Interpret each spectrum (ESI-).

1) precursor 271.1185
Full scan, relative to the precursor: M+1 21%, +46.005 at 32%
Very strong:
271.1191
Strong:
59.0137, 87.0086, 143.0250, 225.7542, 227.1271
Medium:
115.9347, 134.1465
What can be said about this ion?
Composition C13H19O6-; not identified further. A better scan would help confirm this. It comes off at 7.1 min. Energy setting: 30.

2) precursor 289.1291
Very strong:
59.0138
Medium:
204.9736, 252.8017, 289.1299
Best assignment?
Tentative composition C13H21O7-. The spectrum may be mixed. It comes off at 7.1 min. Energy setting: 30.

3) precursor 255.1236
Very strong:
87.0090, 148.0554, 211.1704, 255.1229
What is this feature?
Composition C13H19O5-; not identified further. A better scan would help confirm this. The spectrum may be mixed. It comes off at 7.1 min. Energy setting: 30.

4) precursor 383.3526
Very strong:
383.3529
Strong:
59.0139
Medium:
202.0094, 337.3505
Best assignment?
Tentative composition C24H47O3-. The spectrum may be mixed. It comes off at 7.1 min. Energy setting: 30.

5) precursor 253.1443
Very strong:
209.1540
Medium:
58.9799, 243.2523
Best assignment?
Precursor loses CO2 to 209.1540. C14H21O4-; most likely C14H22O4 as [M-H]-. No structure assigned. The spectrum may be mixed. It comes off at 7.1 min. Energy setting: 30.
Possible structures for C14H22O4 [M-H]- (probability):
- C=C1C(=O)OC(CCCCCCCC)C1C(=O)O 26%
- 4-methyl-2-octyl-5-oxo-2H-furan-3-carboxylic acid, CCCCCCCCC1OC(=O)C(C)=C1C(=O)O 3%
- something else 71%

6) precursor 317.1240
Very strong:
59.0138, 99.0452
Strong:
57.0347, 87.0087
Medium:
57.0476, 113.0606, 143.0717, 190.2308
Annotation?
Assigned ions: 143.0717 C7H11O3-, 113.0606 C6H9O2-, 99.0452 C5H7O2-, 87.0087 C3H3O3-, 59.0138 C2H3O2-, 57.0347 C3H5O-. Tentative composition C14H21O8-. The spectrum may be mixed. It comes off at 7.1 min. Energy setting: 30.

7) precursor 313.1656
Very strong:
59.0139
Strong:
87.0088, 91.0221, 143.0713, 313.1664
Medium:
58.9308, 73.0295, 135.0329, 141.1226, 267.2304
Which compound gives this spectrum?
Tentative composition C16H25O6-. A better scan would help confirm this. The spectrum may be mixed. It comes off at 7.1 min. Energy setting: 30.

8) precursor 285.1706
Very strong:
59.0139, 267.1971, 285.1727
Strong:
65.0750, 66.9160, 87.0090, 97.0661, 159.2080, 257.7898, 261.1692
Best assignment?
Tentative composition C15H25O5-. A better scan would help confirm this. The spectrum may be mixed. It comes off at 7.1 min. Energy setting: 30.

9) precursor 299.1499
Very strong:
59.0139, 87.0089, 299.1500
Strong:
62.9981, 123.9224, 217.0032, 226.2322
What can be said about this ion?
Composition C15H23O6-; not identified further. A better scan would help confirm this. The spectrum may be mixed. It comes off at 7.1 min. Energy setting: 30.

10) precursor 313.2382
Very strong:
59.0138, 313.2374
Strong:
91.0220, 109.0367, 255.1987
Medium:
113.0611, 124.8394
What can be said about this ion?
Composition C18H33O4-; not identified further. A better scan would help confirm this. The spectrum may be mixed. It comes off at 7.1 min. Energy setting: 30.

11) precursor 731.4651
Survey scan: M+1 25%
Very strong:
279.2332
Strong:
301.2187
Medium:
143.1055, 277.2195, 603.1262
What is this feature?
C42H68O8P-; most likely C42H69O8P as [M-H]-. No structure assigned. Class: Glycerophospholipids. A better scan would help confirm this. It comes off at 7.1 min. Energy setting: 30.
Possible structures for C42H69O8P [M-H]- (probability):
- CCC=CCC=CCC=CCC=CCC=CCCCC(=O)OC(COC(=O)CCCCCCCC=CCC=CCCCCC)COP(=O)(O)OC 42%
- CCC=CCC=CCC=CCC=CCC=CCCCC(=O)OCC(COP(=O)(O)OC)OC(=O)CCCCCCCC=CCC=CCCCCC (in silico) 5%
- something else 53%

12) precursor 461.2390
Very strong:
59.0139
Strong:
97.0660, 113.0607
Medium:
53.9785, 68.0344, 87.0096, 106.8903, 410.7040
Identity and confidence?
Fragment formulas: 113.0607 C6H9O2-, 97.0660 C6H9O-, 87.0096 C3H3O3-, 59.0139 C2H3O2-. Tentative composition C22H37O10-. The spectrum may be mixed. It comes off at 7.1 min. Energy setting: 30.

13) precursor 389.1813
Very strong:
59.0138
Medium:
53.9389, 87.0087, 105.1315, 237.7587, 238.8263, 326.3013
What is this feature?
Fragment formulas: 87.0087 C3H3O3-, 59.0138 C2H3O2-. Tentative composition C18H29O9-. The spectrum may be mixed. It comes off at 7.1 min. Energy setting: 30.

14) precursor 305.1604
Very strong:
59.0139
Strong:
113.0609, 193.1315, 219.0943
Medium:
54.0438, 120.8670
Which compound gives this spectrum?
Composition C14H25O7-; not identified further. A better scan would help confirm this. The spectrum may be mixed. It comes off at 7.1 min. Energy setting: 30.

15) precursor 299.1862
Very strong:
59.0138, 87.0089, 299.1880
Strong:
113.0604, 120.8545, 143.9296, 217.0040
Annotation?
Tentative composition C16H27O5-. A better scan would help confirm this. The spectrum may be mixed. It comes off at 7.1 min. Energy setting: 30.

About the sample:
Acquired on: Thermo Orbitrap ID-X Tribrid
Run type: pooled QC
Method: negative mode lipidomics, C18
Sample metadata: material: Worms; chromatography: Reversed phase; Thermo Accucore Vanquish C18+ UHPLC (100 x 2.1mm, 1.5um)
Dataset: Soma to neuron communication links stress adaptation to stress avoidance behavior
